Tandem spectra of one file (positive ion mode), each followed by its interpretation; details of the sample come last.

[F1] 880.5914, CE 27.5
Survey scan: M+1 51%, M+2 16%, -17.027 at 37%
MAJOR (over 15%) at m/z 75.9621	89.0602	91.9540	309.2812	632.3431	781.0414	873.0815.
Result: Ion formula probably C45H87NO13P+. A better scan would help confirm this. Much of the strong signal is not assigned to this ion. Elutes at 9.9 min.

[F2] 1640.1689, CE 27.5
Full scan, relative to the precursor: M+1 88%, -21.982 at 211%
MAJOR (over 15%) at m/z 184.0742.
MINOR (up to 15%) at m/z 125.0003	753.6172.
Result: Ion formula probably C94H165N2O16P2+. Elutes at 9.6 min.
Annotated peaks: 184.0742: C5H15NO4P+

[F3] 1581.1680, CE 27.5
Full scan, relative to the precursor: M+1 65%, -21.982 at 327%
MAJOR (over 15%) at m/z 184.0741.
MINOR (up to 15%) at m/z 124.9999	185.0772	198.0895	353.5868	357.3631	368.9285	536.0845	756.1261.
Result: A weak lead: PC 36:4, C44H80NO8P, [2M+NH4]+. Another ion of the same compound would help confirm this. Elutes at 9.6 min.
Annotated peaks: 184.0741: C5H15NO4P+

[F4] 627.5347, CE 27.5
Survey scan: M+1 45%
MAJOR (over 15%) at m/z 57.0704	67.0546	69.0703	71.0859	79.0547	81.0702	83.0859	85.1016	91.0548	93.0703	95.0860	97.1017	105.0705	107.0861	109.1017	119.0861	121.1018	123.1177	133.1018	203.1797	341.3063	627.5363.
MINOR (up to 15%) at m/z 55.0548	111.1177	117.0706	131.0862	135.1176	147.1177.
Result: Ion formula probably C41H71O4+. Elutes at 9.8 min.
Annotated peaks: 627.5363: C41H71O4+ (precursor) | 341.3063: C21H41O3+ | 203.1797: C15H23+ | 147.1177: C11H15+ | 135.1176: C10H15+ | 133.1018: C10H13+ | 131.0862: C10H11+ | 123.1177: C9H15+ | 121.1018: C9H13+ | 119.0861: C9H11+ | 117.0706: C9H9+ | 111.1177: C8H15+ | 109.1017: C8H13+ | 107.0861: C8H11+ | 105.0705: C8H9+ | 97.1017: C7H13+ | 95.0860: C7H11+ | 93.0703: C7H9+ | 91.0548: C7H7+ | 85.1016: C6H13+ | 83.0859: C6H11+ | 81.0702: C6H9+ | 79.0547: C6H7+ | 71.0859: C5H11+ | 69.0703: C5H9+ | 67.0546: C5H7+ | 57.0704: C4H9+ | 55.0548: C4H7+

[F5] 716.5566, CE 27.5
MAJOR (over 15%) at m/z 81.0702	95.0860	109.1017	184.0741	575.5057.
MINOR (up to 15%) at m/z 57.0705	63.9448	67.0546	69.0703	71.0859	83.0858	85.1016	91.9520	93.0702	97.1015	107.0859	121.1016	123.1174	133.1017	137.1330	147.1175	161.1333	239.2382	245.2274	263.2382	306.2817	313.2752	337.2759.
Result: C40H79NO7P+; most likely C40H78NO7P as [M+H]+. No structure assigned. Likely class: Glycerophospholipids. A better scan would help confirm this. The spectrum may be mixed. Elutes at 9.6 min.
Annotated peaks: 575.5057: C37H67O4+ (loss of C3H12NO3P) | 313.2752: C19H37O3+ | 306.2817: C20H36NO+ | 263.2382: C18H31O+ | 239.2382: C16H31O+ | 184.0741: C5H15NO4P+ | 137.1330: C10H17+ | 123.1174: C9H15+ | 121.1016: C9H13+ | 109.1017: C8H13+ | 97.1015: C7H13+ | 95.0860: C7H11+ | 85.1016: C6H13+ | 83.0858: C6H11+ | 81.0702: C6H9+ | 71.0859: C5H11+ | 69.0703: C5H9+ | 67.0546: C5H7+ | 57.0705: C4H9+

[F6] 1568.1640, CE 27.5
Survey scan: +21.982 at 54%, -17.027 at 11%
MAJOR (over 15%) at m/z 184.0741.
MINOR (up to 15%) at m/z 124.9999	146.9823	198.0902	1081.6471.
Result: Likely the lipid PC O-36:4;O (C44H82NO8P, [2M+H]+). Another ion of the same compound would help confirm this. Elutes at 10.0 min.
Annotated peaks: 184.0741: C5H15NO4P+

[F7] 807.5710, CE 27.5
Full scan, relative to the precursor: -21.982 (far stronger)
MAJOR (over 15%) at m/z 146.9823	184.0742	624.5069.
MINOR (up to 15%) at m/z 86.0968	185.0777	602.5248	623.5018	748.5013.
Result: Ion formula probably C44H82NNaO8P+. The selected precursor is its M+1 isotope peak. Elutes at 9.7 min.

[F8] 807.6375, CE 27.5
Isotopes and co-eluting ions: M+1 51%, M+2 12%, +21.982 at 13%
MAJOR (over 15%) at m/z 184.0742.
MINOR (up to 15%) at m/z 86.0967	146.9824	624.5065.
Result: A weak lead: SM 42:5;O2, C47H87N2O6P, [M+H]+. Elutes at 9.9 min.
Annotated peaks: 184.0742: C5H15NO4P+ | 86.0967: C5H12N+

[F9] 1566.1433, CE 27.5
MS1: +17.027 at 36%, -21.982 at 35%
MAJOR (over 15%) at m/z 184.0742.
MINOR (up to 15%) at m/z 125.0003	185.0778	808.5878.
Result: Ion formula probably C86H164N2NaO16P2+. Elutes at 9.6 min.

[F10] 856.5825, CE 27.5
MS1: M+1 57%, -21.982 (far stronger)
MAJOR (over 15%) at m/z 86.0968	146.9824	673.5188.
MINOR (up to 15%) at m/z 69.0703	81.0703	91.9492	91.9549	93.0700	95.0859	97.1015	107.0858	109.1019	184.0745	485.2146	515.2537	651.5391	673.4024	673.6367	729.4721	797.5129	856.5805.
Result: C48H84NNaO8P+; most likely C48H84NO8P as [M+Na]+. No structure assigned. Likely class: Glycerophospholipids. Elutes at 9.9 min.
Annotated peaks: 856.5805: C48H84NNaO8P+ (precursor) | 797.5129: C45H75NaO8P+ (loss of C3H9N) | 515.2537: C27H41NaO6P+ | 146.9824: C2H5NaO4P+ | 95.0859: C7H11+ | 86.0968: C5H12N+

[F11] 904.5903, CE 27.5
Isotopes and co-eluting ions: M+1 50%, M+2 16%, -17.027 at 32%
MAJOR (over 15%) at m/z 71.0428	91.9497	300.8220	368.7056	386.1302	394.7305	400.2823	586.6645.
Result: Ion formula probably C47H87NO13P+. Much of the strong signal is not assigned to this ion. Elutes at 9.7 min.

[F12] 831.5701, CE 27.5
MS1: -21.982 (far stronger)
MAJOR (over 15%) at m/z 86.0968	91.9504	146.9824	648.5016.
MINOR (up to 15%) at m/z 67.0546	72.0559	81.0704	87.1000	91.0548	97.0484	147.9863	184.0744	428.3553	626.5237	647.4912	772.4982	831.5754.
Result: A weak lead: PC 38:5, C46H82NO8P, [M+Na]+. The selected precursor is its M+1 isotope peak. Elutes at 9.8 min.

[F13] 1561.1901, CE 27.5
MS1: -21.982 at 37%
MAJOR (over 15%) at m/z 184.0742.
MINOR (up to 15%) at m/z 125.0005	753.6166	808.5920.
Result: Ion formula probably C86H168N3O16P2+. Elutes at 9.6 min.
Annotated peaks: 184.0742: C5H15NO4P+

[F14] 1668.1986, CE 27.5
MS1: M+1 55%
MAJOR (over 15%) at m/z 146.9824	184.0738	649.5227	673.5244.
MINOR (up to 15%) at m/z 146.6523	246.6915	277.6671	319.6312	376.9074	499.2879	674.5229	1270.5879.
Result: Ion formula probably C96H169N2O16P2+. Another ion of the same compound would help confirm this. Much of the strong signal is not assigned to this ion. Elutes at 9.9 min.

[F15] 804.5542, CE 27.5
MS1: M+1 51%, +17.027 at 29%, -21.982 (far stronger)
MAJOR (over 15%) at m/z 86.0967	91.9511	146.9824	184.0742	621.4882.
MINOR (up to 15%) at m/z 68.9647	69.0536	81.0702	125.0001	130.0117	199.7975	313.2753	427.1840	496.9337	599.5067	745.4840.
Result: Ion formula probably C44H80NNaO8P+. Elutes at 9.9 min.
Annotated peaks: 745.4840: C41H71NaO8P+ (loss of C3H9N) | 146.9824: C2H5NaO4P+ | 86.0967: C5H12N+

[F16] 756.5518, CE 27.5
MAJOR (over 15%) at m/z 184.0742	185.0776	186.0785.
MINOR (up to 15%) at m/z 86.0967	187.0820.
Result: C42H79NO8P+; most likely C42H78NO8P as [M+H]+. No structure assigned. Likely class: Glycerophospholipids. A better scan would help confirm this. The spectrum may be mixed. Elutes at 9.6 min.
Annotated peaks: 184.0742: C5H15NO4P+ | 86.0967: C5H12N+

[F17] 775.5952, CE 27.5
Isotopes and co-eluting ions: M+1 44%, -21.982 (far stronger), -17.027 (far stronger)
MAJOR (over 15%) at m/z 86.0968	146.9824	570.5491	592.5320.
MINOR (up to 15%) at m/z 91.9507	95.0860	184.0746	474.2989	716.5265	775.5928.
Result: The ion is C42H84N2O8P+. Another ion of the same compound would help confirm this. Much of the strong signal is not assigned to this ion. Elutes at 9.6 min.

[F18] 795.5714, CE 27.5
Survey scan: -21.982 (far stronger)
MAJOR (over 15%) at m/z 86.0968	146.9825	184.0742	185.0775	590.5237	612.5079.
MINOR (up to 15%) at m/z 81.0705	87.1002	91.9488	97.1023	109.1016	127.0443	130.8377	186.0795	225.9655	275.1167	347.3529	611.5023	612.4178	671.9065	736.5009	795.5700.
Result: Ion formula probably C45H81NO8P+. Elutes at 9.9 min.

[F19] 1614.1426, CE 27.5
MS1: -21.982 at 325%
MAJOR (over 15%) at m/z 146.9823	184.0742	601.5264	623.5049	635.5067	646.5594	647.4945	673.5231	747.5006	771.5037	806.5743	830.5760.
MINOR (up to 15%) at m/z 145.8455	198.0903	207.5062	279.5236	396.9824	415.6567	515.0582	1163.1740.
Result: Ion formula probably C90H164N2NaO16P2+. Another ion of the same compound would help confirm this. Much of the strong signal is not assigned to this ion. Elutes at 9.9 min.

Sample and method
Acquired on: Thermo Q Exactive Orbitrap
Run type: pooled QC
This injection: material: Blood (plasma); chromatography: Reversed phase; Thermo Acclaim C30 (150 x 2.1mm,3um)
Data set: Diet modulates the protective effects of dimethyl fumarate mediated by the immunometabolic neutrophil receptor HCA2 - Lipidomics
